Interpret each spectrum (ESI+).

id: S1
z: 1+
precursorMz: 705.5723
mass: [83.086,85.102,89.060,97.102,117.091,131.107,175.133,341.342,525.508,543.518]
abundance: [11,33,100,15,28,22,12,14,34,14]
Precursor loses C6H12O6 to 525.508. Low-mass fragments fit 117.091 C6H13O2+, 97.102 C7H13+, 89.060 C4H9O2+, 85.102 C6H13+, 83.086 C6H11+. Commonly read as 89.060 (polyethylene glycol unit), though other structures fit. No confident formula. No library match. Retention time: 661 s.

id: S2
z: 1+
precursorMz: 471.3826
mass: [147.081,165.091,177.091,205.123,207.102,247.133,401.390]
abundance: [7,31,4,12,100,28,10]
label: ["C10H11O+","C10H13O2+","C11H13O2+","C13H17O2+","C12H15O3+","C15H19O3+",null]
C31H51O3+; most likely C31H50O3 as [M+H]+. No structure assigned. Class: Prenol lipids. Retention time: 678 s.
Chance of each structure for C31H50O3 [M+H]+: CCCCCCCCCCCCCC=CCC1(C)CCc2c(C)c(OC(C)=O)c(C)c(C)c2O1 (0.10); CC(=O)Oc1c(C)c(C)c2c(c1C)CCC(C)(C=CCC(C)CCCC(C)CCCC(C)C)O2 (in silico) (0.08); something else (0.82)

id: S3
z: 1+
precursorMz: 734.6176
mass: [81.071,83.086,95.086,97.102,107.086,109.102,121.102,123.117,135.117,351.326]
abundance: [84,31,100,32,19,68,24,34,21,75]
Low-mass fragments fit 135.117 C10H15+, 123.117 C9H15+, 121.102 C9H13+, 109.102 C8H13+, 107.086 C8H11+, 97.102 C7H13+, 95.086 C7H11+, 83.086 C6H11+, 81.071 C6H9+. Tentative formulas, best first: C40H85N3O6P+, score 0.12. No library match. Retention time: 691 s.

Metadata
Organism: Mus musculus
Mass spectrometer: Q Exactive
Preparation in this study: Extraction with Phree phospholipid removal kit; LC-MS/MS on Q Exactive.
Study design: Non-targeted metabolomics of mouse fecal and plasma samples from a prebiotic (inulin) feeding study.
Run details: extract: Phree phospholipid removal kit; material: feces; treatment: inulin prebiotic
Dataset: Plasma and Fecal Samples
